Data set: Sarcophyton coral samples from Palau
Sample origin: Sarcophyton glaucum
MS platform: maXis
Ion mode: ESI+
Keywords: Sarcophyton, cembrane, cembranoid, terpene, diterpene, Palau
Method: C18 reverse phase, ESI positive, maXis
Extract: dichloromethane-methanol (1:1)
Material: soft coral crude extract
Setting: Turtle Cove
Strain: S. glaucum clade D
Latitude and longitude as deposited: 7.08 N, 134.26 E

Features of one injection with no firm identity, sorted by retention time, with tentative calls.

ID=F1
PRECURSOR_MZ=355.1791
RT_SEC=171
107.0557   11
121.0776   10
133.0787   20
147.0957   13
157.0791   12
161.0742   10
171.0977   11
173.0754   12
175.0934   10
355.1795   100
No confident match or formula.

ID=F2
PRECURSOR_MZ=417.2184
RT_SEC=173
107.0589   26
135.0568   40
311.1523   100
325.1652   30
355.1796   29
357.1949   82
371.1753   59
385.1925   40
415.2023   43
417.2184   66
Neutral losses: CH4O to 385.1925, C2H6O to 371.1753.

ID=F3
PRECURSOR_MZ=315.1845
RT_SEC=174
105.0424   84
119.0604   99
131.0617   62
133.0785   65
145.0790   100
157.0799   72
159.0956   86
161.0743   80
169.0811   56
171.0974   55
Small ions: 119.0604 C7H7N2+.

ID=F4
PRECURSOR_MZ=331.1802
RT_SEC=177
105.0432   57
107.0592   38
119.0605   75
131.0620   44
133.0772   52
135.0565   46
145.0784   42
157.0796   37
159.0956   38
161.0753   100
Small ions: 119.0605 C7H7N2+.

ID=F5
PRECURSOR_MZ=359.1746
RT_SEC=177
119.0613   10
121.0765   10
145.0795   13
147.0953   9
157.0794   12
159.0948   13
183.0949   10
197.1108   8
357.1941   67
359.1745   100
Unknown.

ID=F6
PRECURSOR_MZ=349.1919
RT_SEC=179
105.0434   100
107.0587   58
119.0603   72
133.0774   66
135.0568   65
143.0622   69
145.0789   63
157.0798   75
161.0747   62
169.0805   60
Small ions: 119.0603 C7H7N2+.

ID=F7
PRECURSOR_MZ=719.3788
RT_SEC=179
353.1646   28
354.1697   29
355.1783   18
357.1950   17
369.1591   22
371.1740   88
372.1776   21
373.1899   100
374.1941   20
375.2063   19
Ranked ion formulas (unconfirmed): C34H59N2O12S+, score 0.13.

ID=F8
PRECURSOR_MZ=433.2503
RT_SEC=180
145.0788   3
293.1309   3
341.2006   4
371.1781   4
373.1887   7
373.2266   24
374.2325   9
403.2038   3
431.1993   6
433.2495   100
No confident match or formula.

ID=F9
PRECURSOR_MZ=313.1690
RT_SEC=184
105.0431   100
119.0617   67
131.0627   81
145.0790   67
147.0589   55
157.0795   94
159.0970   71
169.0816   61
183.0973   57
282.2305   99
Unknown.

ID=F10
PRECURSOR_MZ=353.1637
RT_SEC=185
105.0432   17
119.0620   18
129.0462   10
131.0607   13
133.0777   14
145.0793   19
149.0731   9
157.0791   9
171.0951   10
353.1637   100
Unknown.

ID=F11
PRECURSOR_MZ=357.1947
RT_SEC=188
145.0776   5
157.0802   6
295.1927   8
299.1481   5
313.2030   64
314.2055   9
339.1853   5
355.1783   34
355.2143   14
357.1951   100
Ranked ion formulas (unconfirmed): C17H30N2O4P+, score 0.81. If right, neutral C17H29N2O4P, [M+H]+.

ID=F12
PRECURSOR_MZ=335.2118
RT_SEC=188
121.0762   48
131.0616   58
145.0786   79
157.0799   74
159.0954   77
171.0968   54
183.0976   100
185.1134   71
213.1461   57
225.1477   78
No confident match or formula.

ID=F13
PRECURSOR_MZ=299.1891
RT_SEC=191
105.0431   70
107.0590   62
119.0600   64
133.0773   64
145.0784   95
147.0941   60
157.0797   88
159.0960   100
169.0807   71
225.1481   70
Unknown.

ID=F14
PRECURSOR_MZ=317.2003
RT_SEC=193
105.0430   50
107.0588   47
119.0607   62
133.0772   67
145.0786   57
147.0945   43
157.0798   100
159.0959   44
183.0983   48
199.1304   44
Small ions: 119.0607 C7H7N2+.

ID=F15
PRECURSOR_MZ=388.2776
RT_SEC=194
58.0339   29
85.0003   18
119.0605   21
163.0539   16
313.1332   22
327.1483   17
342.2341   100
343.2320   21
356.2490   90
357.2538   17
Neutral losses: C2H6O to 342.2341. Small ions: 119.0605 C7H7N2+.

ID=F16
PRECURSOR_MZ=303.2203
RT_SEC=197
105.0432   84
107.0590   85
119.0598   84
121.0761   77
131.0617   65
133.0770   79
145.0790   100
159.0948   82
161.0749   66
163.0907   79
No annotation.

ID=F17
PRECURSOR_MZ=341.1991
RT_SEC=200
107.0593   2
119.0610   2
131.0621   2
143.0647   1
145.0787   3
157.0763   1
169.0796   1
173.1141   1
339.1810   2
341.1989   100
No confident match or formula.

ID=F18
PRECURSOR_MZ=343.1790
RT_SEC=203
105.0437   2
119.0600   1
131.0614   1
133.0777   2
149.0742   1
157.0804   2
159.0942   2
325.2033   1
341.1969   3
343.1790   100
Small ions: 119.0600 C7H7N2+.

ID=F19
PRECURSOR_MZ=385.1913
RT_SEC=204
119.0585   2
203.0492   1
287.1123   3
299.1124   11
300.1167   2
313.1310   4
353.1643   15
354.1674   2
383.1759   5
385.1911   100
Neutral losses: CH4O to 353.1643.

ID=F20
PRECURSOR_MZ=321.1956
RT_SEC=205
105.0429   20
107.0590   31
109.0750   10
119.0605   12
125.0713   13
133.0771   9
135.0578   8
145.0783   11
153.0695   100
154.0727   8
Small ions: 125.0713 C6H9N2O+, 119.0605 C7H7N2+.

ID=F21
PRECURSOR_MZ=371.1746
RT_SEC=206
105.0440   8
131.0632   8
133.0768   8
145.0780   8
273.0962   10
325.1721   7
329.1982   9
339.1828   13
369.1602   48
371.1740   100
Unassigned.

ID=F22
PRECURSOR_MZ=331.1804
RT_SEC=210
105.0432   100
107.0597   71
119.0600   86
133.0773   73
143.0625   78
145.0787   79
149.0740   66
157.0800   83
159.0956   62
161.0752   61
Small ions: 119.0600 C7H7N2+.

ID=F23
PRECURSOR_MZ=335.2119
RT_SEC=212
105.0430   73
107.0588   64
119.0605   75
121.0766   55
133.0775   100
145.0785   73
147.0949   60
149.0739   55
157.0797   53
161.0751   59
Small ions: 119.0605 C7H7N2+.

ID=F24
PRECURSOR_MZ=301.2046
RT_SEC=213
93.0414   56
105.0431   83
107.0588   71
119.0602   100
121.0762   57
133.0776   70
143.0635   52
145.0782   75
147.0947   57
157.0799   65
Unknown.

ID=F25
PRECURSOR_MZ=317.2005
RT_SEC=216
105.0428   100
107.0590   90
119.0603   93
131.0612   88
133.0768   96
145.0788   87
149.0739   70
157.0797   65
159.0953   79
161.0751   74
Small ions: 119.0603 C7H7N2+.

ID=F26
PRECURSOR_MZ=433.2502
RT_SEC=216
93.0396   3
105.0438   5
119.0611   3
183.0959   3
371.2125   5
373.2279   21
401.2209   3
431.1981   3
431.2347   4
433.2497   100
Neutral losses: C2H4O2 to 373.2279.

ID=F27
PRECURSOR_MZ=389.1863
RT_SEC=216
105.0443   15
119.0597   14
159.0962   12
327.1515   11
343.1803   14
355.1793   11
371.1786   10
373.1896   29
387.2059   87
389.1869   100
Neutral losses: CH2O2 to 343.1803. Small ions: 105.0443 C6H5N2+.

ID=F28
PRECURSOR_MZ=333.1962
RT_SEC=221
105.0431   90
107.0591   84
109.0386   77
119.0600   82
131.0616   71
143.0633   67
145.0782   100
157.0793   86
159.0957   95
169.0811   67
Small ions: 119.0600 C7H7N2+.

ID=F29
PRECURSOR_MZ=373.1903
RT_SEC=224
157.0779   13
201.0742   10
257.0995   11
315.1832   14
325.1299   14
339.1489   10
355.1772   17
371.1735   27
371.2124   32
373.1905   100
Unknown.

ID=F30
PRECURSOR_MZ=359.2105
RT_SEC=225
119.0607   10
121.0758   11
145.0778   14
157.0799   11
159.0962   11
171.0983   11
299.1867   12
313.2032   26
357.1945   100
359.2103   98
Best ion formula, uncertain: C22H28N2NaO+. Another ion of the same compound would help confirm this.

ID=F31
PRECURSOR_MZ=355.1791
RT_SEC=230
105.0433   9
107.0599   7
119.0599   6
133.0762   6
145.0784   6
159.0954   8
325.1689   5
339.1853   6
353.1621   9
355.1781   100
Neutral losses: CH2O to 325.1689. Small ions: 119.0599 C7H7N2+, 107.0599 C6H7N2+.

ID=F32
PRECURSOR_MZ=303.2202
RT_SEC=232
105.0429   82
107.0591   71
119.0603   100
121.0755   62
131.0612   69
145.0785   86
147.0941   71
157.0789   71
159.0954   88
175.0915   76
Not annotated.

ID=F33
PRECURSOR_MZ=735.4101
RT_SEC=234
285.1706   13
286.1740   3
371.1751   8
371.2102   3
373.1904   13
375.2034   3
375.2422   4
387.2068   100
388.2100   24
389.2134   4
Ranked ion formulas (unconfirmed): C35H63N2O12S+, score 0.12.

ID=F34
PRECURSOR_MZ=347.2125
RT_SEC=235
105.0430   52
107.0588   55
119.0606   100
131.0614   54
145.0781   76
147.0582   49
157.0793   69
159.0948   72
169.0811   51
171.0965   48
Small ions: 119.0606 C7H7N2+.
